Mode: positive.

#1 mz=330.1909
m/z 72.0810, rel 100, id C4H10N+
m/z 84.0809, rel 61, id C5H10N+
m/z 171.1493, rel 44
m/z 270.1695, rel 44, id C14H24NO4+
m/z 86.0964, rel 38, id C5H12N+
m/z 70.0654, rel 26, id C4H8N+
m/z 199.1444, rel 19
m/z 130.0863, rel 16, id C6H12NO2+
m/z 116.0703, rel 10, id C5H10NO2+
m/z 149.0593, rel 9, id C9H9O2+
Result: Tentative composition C16H28NO6+. Confidence 0.87. Eluted at 2.5 min.

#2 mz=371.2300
m/z 353.2177, rel 100, id C17H29N4O4+
m/z 238.1552, rel 56, id C12H20N3O2+
m/z 70.0654, rel 37, id C4H8N+
m/z 371.2254, rel 21, id C17H31N4O5+ precursor
m/z 84.0809, rel 21, id C5H10N+
m/z 116.0709, rel 17, id C5H10NO2+
m/z 308.1956, rel 6, id C16H26N3O3+
m/z 220.1444, rel 6, id C12H18N3O+
m/z 354.2252, rel 6
m/z 110.0709, rel 5, id C5H8N3+
Result: Tentative composition C17H31N4O5+. A better scan would help confirm this. Confidence 0.73. Eluted at 1.9 min.

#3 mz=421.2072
m/z 421.2077, rel 100, id C20H29N4O6+ precursor
m/z 375.2026, rel 61, id C19H27N4O4+
m/z 248.0228, rel 29
m/z 266.0331, rel 22
m/z 84.0808, rel 10, id C5H10N+
m/z 339.1809, rel 9
m/z 360.1906, rel 8, id C19H26N3O4+
m/z 342.1817, rel 7, id C19H24N3O3+
m/z 70.0653, rel 7, id C4H8N+
m/z 86.0965, rel 7, id C5H12N+
Result: Tentative composition C20H29N4O6+. Confidence 0.73. Eluted at 2.4 min.

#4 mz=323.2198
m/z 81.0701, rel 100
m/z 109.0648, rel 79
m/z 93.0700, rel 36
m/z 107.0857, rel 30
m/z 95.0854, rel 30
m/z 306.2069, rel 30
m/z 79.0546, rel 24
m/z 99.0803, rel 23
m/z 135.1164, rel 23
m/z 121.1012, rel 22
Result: By mass alone: 135.1164 C10H15+, 121.1012 C9H13+, 109.0648 C7H9O+, 107.0857 C8H11+, 99.0803 C6H11O+, 95.0854 C7H11+, 93.0700 C7H9+, 81.0701 C6H9+, 79.0546 C6H7+. Eluted at 3.6 min.

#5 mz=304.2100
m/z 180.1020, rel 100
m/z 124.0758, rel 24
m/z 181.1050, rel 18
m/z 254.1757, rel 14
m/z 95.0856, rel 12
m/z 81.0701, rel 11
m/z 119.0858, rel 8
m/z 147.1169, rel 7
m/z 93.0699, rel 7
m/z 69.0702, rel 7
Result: By mass alone: 147.1169 C11H15+, 119.0858 C9H11+, 95.0856 C7H11+, 93.0699 C7H9+, 81.0701 C6H9+, 69.0702 C5H9+. Eluted at 3.6 min.

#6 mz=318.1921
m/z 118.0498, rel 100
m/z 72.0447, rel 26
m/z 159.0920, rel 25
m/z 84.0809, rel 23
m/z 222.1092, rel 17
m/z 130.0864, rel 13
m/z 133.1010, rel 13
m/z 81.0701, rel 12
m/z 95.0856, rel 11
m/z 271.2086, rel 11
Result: By mass alone: 159.0920 C10H11N2+, 133.1010 C10H13+, 130.0864 C6H12NO2+, 118.0498 C4H8NO3+, 95.0856 C7H11+, 84.0809 C5H10N+, 81.0701 C6H9+, 72.0447 C3H6NO+. Commonly read as 159.0920 (tryptophan immonium), 84.0809 (lysine or pipecolate immonium), though other structures fit. Tentative formulas, best first: C15H28NO6+ (74% of fragment height). Eluted at 3.0 min.

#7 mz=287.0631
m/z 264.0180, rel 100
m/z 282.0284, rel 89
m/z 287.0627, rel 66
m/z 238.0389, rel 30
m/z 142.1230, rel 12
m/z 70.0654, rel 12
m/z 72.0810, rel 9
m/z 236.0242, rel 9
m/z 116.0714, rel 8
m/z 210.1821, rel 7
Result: By mass alone: 72.0810 C4H10N+, 70.0654 C4H8N+. Eluted at 1.7 min.

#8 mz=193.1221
m/z 133.1012, rel 100, id C10H13+
m/z 193.1219, rel 83, id C12H17O2+ precursor
m/z 135.0439, rel 66, id C8H7O2+
m/z 81.0337, rel 57, id C5H5O+
m/z 147.1169, rel 57, id C11H15+
m/z 175.1120, rel 51, id C12H15O+
m/z 105.0699, rel 46, id C8H9+
m/z 95.0491, rel 39, id C6H7O+
m/z 119.0855, rel 35, id C9H11+
m/z 91.0542, rel 30, id C7H7+
Result: [M+H-H2O]+ of C12H18O3; a weak lead is Jasmonic acid, CCC=CCC1C(=O)CCC1CC(=O)O or something close to it. Confidence 0.64. Eluted at 3.2 min.
Possible structures for C12H18O3 [M+H-H2O]+ (probability): Jasmonic acid, CCC=CCC1C(=O)CCC1CC(=O)O 0.14; other 0.86

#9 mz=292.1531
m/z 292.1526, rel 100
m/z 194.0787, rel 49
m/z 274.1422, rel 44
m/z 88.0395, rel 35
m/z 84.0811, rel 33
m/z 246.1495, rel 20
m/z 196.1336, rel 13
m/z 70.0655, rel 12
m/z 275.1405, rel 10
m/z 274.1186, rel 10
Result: Losses from the precursor: H2O to 274.1422. By mass alone: 88.0395 C3H6NO2+, 84.0811 C5H10N+, 70.0655 C4H8N+. Commonly read as 84.0811 (lysine or pipecolate immonium), 70.0655 (proline immonium), though other structures fit. Eluted at 2.1 min.

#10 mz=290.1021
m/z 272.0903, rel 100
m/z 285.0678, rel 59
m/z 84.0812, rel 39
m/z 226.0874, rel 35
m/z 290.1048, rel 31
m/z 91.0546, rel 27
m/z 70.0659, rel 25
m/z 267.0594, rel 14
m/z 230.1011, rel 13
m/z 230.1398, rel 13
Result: Tentative composition C15H16NO5+. Eluted at 2.1 min.

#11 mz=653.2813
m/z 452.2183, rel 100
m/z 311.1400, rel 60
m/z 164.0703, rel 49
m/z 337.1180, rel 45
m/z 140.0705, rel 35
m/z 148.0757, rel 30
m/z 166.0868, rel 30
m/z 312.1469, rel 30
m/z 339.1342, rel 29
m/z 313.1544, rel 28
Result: By mass alone: 166.0868 C9H12NO2+, 140.0705 C7H10NO2+. Eluted at 2.9 min.

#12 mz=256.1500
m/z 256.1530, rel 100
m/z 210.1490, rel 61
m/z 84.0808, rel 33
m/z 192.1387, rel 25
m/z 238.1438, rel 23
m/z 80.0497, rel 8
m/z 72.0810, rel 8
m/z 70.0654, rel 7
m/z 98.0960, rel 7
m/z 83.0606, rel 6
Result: By mass alone: 98.0960 C6H12N+, 84.0808 C5H10N+, 83.0606 C4H7N2+, 72.0810 C4H10N+, 70.0654 C4H8N+. Commonly read as 84.0808 (lysine or pipecolate immonium), though other structures fit. Eluted at 2.0 min.

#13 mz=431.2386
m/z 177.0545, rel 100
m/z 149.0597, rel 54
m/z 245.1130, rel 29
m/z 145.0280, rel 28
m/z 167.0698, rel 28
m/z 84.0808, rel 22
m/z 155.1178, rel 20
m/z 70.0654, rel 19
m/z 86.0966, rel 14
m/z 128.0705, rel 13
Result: By mass alone: 155.1178 C8H15N2O+, 128.0705 C6H10NO2+, 86.0966 C5H12N+, 84.0808 C5H10N+, 70.0654 C4H8N+. Commonly read as 84.0808 (lysine or pipecolate immonium), 70.0654 (proline immonium), though other structures fit. Eluted at 2.6 min.

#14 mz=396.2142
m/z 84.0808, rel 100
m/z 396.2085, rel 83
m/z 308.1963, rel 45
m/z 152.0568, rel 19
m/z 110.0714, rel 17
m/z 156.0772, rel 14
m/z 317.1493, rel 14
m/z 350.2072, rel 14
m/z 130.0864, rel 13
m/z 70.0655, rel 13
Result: By mass alone: 130.0864 C6H12NO2+, 110.0714 C5H8N3+, 84.0808 C5H10N+, 70.0655 C4H8N+. Commonly read as 110.0714 (histidine immonium), 84.0808 (lysine or pipecolate immonium), though other structures fit. Tentative formulas, best first: C19H30N3O6+ (91% of fragment height). Eluted at 2.8 min.

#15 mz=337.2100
m/z 139.0502, rel 100, id C6H7N2O2+
m/z 84.0810, rel 42, id C5H10N+
m/z 337.2122, rel 33, id C16H30N2NaO4+ precursor
m/z 178.1223, rel 30, id C11H16NO+
m/z 319.1640, rel 15
m/z 276.1956, rel 15
m/z 274.1805, rel 14
m/z 130.0863, rel 13, id C6H12NO2+
m/z 320.1857, rel 13
m/z 136.0620, rel 13
Result: Ion C16H30N2NaO4+, likely [M+Na]+ of C16H30N2O4; structure open. Likely class: Carboxylic acids and derivatives. This ion alone may not settle the call. Confidence 0.86. Eluted at 2.7 min.

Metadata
Source: Mus musculus
Acquired on: Q Exactive
Run details: strain: C57BL/6N; treatment: MV; method: C18 reverse phase, positive mode, Q Exactive; extract: methanol-water (1:1); material: stool; sleep: ad libitum; latitude and longitude as deposited: 42.06 N, 87.67 W; time: post stress
Data set: ONR Primary - Stool
Repository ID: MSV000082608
